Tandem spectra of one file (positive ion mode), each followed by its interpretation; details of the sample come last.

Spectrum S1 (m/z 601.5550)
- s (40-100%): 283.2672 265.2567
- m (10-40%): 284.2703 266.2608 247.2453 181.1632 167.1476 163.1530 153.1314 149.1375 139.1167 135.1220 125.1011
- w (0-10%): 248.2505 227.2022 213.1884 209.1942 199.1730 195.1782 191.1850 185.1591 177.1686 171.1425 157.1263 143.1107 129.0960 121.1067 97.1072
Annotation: Ranked ion formulas (unconfirmed): C40H73O3+ 0.23. Observed at 7.3 min.

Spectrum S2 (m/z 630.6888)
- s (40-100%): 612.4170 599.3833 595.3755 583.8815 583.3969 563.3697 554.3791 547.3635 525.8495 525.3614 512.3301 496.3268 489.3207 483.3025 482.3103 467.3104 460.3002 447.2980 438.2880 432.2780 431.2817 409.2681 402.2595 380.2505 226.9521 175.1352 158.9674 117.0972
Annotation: Likely inorganic or metal-containing ion. This scan alone may not settle the call. (p = 0.77). Observed at 11.6 min.

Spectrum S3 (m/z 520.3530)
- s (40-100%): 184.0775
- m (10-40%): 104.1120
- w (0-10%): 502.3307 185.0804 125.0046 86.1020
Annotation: Ranked ion formulas (unconfirmed): C30H51NO4P+ 0.64. The first would be C30H50NO4P as [M+H]+. Observed at 6.5 min.

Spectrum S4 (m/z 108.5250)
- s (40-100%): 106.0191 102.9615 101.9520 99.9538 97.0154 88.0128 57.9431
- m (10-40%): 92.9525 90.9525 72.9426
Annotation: Likely inorganic or metal-containing ion. (p = 0.80). Observed at 12.4 min.

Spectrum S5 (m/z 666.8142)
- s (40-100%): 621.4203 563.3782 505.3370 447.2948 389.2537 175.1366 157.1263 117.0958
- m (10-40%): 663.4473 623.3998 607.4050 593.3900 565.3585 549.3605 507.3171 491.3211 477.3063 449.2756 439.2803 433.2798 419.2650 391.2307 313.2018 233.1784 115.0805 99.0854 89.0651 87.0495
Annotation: Likely inorganic or metal-containing ion. This scan alone may not settle the call. (p = 0.70). Observed at 10.1 min.

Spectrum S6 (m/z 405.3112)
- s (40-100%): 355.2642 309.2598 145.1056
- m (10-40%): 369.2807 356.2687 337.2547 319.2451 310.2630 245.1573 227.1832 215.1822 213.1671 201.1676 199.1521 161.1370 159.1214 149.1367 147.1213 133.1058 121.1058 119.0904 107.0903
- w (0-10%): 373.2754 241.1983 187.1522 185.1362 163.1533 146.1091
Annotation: Ion formula probably C27H42NaO+. Another ion of the same compound would help confirm this. Much of the strong signal is not assigned to this ion. Observed at 6.8 min.

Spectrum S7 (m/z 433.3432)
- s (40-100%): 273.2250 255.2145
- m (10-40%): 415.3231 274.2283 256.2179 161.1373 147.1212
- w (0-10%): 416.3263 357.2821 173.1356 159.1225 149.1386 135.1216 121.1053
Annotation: Ranked ion formulas (unconfirmed): C26H45N2O3+ 0.16. Observed at 7.2 min.

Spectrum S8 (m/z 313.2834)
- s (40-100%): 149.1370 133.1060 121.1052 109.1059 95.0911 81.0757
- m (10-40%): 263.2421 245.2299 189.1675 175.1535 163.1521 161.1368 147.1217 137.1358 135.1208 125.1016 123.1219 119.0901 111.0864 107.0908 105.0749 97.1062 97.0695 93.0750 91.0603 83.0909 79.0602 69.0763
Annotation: Ion formula probably C18H37N2O2+. This scan alone may not settle the call. Much of the strong signal is not assigned to this ion. Observed at 7.7 min.

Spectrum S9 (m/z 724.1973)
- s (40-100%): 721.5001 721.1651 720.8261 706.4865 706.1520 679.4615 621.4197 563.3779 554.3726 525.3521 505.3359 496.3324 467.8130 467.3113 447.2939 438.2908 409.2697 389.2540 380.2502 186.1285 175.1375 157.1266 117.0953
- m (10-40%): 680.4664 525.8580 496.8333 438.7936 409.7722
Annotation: Unassigned. Observed at 11.7 min.

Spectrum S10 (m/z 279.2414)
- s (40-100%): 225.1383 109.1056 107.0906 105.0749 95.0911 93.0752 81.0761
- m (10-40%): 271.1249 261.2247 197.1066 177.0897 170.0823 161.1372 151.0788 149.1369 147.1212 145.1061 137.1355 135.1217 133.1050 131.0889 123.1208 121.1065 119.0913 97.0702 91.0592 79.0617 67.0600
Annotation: No confident match or formula. Observed at 5.8 min.

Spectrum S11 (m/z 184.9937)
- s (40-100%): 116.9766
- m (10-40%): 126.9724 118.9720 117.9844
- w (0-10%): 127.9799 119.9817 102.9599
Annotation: Likely inorganic or metal-containing ion. (p = 0.80). Observed at 12.4 min.

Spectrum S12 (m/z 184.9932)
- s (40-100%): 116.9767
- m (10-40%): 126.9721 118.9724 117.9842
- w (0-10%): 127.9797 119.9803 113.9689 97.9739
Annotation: Likely inorganic or metal-containing ion. (p = 0.80). Observed at 12.4 min.

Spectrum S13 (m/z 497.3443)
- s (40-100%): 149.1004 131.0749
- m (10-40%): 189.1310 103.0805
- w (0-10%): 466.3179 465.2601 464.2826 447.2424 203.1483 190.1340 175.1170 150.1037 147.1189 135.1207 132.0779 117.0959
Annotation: Ranked ion formulas (unconfirmed): C27H49N2O4S+ 0.11. Observed at 5.2 min.

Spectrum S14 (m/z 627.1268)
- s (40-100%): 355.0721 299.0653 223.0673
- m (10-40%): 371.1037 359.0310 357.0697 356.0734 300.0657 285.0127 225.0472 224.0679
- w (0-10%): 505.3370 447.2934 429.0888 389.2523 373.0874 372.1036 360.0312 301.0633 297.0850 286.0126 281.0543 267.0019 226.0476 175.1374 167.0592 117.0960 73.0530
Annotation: Likely siloxane background ion. (p = 0.95). Observed at 9.1 min.

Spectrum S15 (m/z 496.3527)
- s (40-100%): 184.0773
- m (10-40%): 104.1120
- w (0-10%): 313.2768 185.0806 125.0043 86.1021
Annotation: Ranked ion formulas (unconfirmed): C28H51NO4P+ 0.65. The first would be C28H50NO4P as [M+H]+. Observed at 6.7 min.

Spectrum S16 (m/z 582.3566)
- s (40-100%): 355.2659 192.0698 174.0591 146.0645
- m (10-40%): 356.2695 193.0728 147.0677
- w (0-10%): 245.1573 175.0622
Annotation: Ion formula probably C30H50N3O6S+. What was isolated is the M+2 isotope of that ion. (p = 0.56). Observed at 6.3 min.

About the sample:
Sample origin: Mus musculus
Acquired on: impact
Infection phase: post
Material: feces
Time: day 64 post-infection
Treatment: Trypanosoma cruzi infection (CL+Luc)
Latitude and longitude as deposited: 32.84 N, 117.26 W
Health: Chagas disease (infected)
Method: LC-MS C18 positive ESI, maXis Impact
Extract: 50% methanol
Tags: Chagas, fecal, Trypanosoma cruzi
